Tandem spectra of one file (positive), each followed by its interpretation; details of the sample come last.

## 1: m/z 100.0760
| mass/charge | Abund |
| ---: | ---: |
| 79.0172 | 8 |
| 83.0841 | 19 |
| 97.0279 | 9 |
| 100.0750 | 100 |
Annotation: Ion formula C5H10NO+; adduct and structure open. This scan alone may not settle the call. Retention time: 0.4 min.

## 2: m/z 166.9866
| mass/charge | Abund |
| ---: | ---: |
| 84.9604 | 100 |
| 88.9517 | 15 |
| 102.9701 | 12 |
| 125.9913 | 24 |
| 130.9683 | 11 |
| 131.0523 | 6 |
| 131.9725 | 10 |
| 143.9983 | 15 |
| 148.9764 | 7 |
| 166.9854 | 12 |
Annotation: Reads as inorganic or metal-containing ion. (p = 0.80). Retention time: 0.6 min.

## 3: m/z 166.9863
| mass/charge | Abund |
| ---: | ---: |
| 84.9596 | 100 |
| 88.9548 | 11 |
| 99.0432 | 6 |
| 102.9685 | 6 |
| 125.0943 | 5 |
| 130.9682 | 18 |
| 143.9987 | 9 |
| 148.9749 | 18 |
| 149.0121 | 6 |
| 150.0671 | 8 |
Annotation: Reads as inorganic or metal-containing ion. (p = 0.80). Retention time: 0.6 min.

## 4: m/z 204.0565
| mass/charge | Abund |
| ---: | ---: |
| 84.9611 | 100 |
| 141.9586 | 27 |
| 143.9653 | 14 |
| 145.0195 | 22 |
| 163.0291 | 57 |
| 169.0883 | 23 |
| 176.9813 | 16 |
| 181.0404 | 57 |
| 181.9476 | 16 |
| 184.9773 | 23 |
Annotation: No annotation. Retention time: 0.7 min.

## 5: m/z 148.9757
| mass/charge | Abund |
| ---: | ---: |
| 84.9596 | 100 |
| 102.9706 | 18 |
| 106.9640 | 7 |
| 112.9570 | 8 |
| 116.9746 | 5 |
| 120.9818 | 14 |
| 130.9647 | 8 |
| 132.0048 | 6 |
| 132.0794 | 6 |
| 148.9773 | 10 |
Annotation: Probably not a sample metabolite as such: iron adduct ion, FeC2H7NO3+. (p = 0.96). Retention time: 1.0 min.

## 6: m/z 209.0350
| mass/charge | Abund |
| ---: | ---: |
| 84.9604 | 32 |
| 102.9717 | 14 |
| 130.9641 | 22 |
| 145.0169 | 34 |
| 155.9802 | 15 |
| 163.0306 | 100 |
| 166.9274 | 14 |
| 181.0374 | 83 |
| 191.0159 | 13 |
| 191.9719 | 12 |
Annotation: Neutral losses: CH2O2 to 163.0306. Retention time: 1.2 min.

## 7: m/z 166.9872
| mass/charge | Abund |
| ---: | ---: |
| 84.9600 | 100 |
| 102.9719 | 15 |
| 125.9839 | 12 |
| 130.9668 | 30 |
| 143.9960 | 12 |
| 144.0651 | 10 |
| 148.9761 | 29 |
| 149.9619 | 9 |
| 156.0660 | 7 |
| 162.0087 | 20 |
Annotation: Reads as inorganic or metal-containing ion. (p = 0.80). Retention time: 0.5 min.

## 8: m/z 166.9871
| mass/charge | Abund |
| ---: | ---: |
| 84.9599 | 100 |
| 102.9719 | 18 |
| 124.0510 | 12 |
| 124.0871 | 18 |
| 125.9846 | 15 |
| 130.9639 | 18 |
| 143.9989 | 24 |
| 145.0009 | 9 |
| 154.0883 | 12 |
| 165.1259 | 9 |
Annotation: Reads as inorganic or metal-containing ion. (p = 0.80). Retention time: 0.5 min.

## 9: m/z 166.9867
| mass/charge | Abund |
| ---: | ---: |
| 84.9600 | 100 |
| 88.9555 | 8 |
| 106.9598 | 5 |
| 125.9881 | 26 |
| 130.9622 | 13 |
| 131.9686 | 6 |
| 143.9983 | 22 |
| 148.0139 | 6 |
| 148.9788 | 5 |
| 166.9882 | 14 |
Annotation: Reads as inorganic or metal-containing ion. (p = 0.80). Retention time: 0.6 min.

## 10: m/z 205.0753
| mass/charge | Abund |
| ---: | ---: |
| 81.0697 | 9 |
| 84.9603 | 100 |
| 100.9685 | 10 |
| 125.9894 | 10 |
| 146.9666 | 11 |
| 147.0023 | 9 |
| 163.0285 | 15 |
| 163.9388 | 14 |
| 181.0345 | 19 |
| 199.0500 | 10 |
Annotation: Neutral losses: C3H6 to 163.0285. Retention time: 1.1 min.

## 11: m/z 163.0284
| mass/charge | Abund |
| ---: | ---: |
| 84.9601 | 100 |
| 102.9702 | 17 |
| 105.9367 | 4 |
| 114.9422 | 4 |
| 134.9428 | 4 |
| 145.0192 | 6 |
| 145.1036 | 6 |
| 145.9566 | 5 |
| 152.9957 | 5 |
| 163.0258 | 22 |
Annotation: Reads as inorganic or metal-containing ion. (p = 0.80). Retention time: 1.0 min.

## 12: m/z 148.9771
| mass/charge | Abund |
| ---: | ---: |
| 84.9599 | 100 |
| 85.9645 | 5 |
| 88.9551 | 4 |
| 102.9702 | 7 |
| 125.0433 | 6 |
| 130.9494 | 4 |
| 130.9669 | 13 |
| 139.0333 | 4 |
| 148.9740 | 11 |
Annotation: Probably not a sample metabolite as such: iron adduct ion, FeC2H7NO3+. (p = 0.96). Retention time: 0.4 min.

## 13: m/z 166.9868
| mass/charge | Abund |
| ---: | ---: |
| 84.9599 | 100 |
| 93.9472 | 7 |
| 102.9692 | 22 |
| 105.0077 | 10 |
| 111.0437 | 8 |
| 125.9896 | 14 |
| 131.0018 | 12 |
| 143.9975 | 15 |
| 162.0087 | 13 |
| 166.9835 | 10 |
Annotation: Reads as inorganic or metal-containing ion. This scan alone may not settle the call. (p = 0.78). Retention time: 0.6 min.

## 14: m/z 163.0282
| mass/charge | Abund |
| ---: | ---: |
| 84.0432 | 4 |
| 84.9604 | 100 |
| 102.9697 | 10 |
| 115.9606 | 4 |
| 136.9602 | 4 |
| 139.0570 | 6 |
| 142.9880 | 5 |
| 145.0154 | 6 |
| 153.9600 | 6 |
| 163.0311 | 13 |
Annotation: Reads as inorganic or metal-containing ion. (p = 0.80). Retention time: 1.0 min.

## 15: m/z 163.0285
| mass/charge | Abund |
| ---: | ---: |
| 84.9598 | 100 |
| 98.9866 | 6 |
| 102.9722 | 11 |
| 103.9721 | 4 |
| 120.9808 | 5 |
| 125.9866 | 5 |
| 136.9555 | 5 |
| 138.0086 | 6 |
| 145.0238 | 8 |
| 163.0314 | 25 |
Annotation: Reads as inorganic or metal-containing ion. (p = 0.80). Retention time: 0.9 min.

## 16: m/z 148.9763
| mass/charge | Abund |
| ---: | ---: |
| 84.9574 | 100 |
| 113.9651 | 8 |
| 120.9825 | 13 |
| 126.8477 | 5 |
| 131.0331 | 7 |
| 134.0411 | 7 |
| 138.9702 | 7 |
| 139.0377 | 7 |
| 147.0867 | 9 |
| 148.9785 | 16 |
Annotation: Reads as inorganic or metal-containing ion. (p = 0.65). Retention time: 1.0 min.

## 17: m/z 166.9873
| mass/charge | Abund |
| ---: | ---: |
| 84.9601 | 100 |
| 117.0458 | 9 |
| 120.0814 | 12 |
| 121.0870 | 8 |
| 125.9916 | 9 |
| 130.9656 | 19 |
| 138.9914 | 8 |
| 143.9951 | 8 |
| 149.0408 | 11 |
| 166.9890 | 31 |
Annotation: Reads as inorganic or metal-containing ion. (p = 0.80). Retention time: 1.2 min.

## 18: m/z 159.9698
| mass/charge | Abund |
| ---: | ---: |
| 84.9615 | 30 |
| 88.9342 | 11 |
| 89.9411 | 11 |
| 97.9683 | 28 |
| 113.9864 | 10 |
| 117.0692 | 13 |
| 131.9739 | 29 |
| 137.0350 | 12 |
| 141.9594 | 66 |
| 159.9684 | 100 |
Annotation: Neutral losses: H2O to 141.9594, CO to 131.9739. Best ion formula, uncertain: C4H2NO4S+. This scan alone may not settle the call. Retention time: 0.9 min.

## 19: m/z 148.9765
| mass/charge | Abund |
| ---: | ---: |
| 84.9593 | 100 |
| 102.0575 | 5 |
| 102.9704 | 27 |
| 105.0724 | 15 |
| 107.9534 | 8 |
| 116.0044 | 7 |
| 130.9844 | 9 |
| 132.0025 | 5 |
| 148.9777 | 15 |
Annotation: Probably not a sample metabolite as such: iron adduct ion, FeC2H7NO3+. This scan alone may not settle the call. (p = 0.94). Retention time: 0.5 min.

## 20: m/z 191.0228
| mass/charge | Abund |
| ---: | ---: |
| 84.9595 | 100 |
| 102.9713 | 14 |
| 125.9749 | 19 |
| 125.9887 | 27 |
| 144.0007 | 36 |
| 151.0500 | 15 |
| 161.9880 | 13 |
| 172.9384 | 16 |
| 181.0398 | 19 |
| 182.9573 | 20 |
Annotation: No annotation. Retention time: 0.6 min.

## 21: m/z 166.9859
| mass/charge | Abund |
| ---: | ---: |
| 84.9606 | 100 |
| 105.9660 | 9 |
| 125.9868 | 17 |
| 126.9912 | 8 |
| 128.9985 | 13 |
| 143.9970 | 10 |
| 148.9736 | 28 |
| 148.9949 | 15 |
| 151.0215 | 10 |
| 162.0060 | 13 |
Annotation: Reads as inorganic or metal-containing ion. This scan alone may not settle the call. (p = 0.78). Retention time: 0.6 min.

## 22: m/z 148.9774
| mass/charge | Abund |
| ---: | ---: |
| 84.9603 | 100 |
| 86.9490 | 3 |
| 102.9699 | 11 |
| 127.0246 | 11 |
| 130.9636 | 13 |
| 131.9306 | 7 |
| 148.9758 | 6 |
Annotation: Probably not a sample metabolite as such: iron adduct ion, FeC2H7NO3+. (p = 0.96). Retention time: 1.0 min.

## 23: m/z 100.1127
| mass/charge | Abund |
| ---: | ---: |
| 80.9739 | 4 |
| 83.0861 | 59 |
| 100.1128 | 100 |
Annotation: Neutral losses: NH3 to 83.0861. Ion formula C6H14N+; adduct and structure open. This scan alone may not settle the call. (p = 0.98). Retention time: 0.3 min.

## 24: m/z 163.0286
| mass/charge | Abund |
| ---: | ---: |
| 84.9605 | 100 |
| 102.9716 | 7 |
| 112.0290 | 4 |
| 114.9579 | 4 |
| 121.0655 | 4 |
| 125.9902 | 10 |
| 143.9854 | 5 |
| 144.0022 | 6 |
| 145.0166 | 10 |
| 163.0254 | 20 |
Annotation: Reads as inorganic or metal-containing ion. (p = 0.80). Retention time: 1.1 min.

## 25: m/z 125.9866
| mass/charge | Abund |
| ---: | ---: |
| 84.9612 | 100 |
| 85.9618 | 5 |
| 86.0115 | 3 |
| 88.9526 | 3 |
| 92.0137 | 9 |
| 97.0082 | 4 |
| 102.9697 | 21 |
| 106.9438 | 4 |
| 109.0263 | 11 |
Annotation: Reads as inorganic or metal-containing ion. (p = 0.80). Retention time: 0.3 min.

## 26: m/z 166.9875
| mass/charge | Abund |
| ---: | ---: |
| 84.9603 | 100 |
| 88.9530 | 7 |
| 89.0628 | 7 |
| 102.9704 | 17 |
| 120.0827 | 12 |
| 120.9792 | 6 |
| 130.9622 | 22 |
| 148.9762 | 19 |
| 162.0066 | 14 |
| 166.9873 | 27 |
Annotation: Reads as inorganic or metal-containing ion. (p = 0.80). Retention time: 1.2 min.

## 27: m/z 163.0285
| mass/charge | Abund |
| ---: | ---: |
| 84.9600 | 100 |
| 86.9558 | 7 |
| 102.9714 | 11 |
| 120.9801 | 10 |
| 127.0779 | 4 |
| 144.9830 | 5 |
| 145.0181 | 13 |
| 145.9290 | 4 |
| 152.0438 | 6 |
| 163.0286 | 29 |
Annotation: Reads as inorganic or metal-containing ion. (p = 0.80). Retention time: 1.1 min.

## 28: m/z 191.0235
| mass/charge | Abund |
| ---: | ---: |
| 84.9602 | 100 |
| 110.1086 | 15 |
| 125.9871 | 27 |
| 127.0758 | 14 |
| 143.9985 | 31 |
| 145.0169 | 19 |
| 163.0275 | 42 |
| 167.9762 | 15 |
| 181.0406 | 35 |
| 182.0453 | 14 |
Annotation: Neutral losses: CO to 163.0275, CH2O2 to 145.0169. Retention time: 0.8 min.

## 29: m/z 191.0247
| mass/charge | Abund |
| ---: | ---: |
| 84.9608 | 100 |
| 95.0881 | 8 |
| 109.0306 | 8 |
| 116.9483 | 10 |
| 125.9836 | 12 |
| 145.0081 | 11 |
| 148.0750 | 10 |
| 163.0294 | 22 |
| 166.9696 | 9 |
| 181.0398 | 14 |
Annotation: Neutral losses: CO to 163.0294. Retention time: 0.7 min.

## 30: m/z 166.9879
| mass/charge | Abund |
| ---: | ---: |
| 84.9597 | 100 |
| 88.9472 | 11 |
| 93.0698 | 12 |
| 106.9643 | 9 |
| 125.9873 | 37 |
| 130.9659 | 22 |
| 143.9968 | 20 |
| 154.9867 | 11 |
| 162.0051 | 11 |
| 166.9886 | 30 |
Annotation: Reads as inorganic or metal-containing ion. (p = 0.80). Retention time: 0.8 min.

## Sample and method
MS platform: maXis 4G
Sample: run type: blank
Project: Nobel twin study blood plasma
Accession: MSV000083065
